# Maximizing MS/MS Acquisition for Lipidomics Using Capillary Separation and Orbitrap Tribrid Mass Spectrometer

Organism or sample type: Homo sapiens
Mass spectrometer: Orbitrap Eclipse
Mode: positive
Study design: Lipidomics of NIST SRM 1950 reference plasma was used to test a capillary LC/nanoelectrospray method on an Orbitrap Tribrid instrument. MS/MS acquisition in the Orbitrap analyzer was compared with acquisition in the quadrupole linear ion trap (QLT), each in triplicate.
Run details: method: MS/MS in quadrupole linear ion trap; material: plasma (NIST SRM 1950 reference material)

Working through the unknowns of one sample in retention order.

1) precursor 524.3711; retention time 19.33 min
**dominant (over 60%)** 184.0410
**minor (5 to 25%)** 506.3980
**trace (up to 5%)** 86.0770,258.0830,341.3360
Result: Ion formula C26H55NO7P+; adduct and structure open. This scan alone may not settle the call.

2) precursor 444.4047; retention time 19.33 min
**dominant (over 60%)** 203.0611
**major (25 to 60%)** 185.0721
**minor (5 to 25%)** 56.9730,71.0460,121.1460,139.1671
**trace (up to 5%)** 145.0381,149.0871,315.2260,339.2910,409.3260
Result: Ion formula C26H54NO4+; adduct and structure open. This scan alone may not settle the call. Much of the strong signal is not assigned to this ion.

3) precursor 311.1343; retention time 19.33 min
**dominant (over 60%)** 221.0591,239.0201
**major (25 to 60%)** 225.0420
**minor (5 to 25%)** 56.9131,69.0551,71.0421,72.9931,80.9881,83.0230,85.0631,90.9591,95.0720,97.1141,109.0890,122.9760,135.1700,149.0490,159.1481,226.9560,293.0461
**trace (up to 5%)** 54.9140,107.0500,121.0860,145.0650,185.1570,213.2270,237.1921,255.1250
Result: Reads as siloxane background ion. This scan alone may not settle the call. Estimated probability 0.93.

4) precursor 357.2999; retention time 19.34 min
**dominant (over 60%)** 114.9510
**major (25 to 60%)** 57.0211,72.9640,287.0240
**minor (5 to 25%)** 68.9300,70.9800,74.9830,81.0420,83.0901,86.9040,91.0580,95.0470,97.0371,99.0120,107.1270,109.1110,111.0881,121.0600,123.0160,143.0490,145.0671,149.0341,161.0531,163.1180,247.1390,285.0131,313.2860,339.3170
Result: Best ion formula, uncertain: C21H41O4+. This scan alone may not settle the call. Much of the strong signal is not assigned to this ion.

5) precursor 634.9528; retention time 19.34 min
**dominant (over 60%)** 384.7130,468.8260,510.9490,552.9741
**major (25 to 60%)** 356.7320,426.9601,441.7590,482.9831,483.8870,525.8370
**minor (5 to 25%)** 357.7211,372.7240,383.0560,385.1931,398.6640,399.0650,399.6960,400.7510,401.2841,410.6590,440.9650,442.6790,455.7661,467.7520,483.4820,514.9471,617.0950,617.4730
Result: Reads as inorganic or metal-containing ion. Estimated probability 0.65.

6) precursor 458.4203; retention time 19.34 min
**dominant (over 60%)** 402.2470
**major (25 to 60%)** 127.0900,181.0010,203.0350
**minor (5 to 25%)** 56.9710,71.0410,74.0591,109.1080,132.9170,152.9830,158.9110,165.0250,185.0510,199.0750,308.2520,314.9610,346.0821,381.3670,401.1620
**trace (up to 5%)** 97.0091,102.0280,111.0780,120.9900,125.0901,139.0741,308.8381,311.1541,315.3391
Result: Best ion formula, uncertain: C27H56NO4+. Much of the strong signal is not assigned to this ion.

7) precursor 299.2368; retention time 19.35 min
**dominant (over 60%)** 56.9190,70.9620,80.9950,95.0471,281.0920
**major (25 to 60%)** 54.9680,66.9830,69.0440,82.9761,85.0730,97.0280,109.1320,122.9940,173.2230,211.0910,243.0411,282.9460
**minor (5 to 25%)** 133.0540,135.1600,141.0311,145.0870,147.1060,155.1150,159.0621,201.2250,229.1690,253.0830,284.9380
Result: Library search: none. No formula scored well.

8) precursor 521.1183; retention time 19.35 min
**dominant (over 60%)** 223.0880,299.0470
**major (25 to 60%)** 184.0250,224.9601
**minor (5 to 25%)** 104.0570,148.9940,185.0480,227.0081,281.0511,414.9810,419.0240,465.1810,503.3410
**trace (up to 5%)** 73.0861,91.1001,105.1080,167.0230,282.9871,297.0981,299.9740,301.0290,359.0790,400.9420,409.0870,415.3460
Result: Reads as siloxane background ion. This scan alone may not settle the call. Estimated probability 0.93.

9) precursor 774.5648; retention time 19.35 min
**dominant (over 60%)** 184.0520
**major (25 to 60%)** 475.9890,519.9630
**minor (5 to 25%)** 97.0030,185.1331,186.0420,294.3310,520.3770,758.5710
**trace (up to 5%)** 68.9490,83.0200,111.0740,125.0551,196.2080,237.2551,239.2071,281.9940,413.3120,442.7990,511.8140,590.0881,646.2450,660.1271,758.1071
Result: A weak lead: PS 36:0, C42H82NO10P, [M+H-H2O]+.

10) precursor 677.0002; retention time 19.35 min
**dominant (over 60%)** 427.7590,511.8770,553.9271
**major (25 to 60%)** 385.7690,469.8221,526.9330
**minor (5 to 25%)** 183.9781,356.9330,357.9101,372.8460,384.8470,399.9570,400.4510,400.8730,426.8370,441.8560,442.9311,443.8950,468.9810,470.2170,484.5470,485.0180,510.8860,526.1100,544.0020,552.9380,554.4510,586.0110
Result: Reads as inorganic or metal-containing ion. Estimated probability 0.65.

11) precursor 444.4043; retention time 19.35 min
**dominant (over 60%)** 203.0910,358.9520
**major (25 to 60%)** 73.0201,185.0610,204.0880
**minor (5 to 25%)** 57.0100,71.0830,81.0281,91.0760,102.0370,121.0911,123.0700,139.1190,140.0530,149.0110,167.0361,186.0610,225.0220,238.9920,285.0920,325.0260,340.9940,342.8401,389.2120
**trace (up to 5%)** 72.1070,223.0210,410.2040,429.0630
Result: Ion formula C26H54NO4+; adduct and structure open. This scan alone may not settle the call. Much of the strong signal is not assigned to this ion.

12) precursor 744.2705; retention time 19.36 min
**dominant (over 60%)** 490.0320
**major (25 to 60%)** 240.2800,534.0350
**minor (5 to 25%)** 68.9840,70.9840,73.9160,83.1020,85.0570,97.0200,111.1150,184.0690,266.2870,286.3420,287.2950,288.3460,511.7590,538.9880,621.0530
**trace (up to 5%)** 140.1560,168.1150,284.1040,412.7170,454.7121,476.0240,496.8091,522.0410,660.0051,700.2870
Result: Best ion formula, uncertain: C33H46NO18+. This scan alone may not settle the call. Much of the strong signal is not assigned to this ion.

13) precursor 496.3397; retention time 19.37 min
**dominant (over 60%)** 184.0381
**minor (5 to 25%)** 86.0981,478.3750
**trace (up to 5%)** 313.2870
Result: Best ion formula, uncertain: C24H51NO7P+. This scan alone may not settle the call.

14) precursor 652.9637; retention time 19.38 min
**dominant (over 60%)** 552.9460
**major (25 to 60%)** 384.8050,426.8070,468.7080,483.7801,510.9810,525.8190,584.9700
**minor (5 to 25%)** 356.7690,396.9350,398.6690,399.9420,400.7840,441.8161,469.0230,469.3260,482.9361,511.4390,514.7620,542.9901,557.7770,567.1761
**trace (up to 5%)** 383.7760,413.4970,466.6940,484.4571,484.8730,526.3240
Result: Reads as inorganic or metal-containing ion. Estimated probability 0.65.

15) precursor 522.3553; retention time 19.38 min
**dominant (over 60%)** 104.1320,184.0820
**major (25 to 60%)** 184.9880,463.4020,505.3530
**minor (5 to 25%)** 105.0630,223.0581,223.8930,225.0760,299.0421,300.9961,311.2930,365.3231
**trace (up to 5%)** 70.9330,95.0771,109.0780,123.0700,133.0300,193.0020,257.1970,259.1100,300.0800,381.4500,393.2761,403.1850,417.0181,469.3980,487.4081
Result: Ion formula C26H53NO7P+; adduct and structure open. This scan alone may not settle the call.
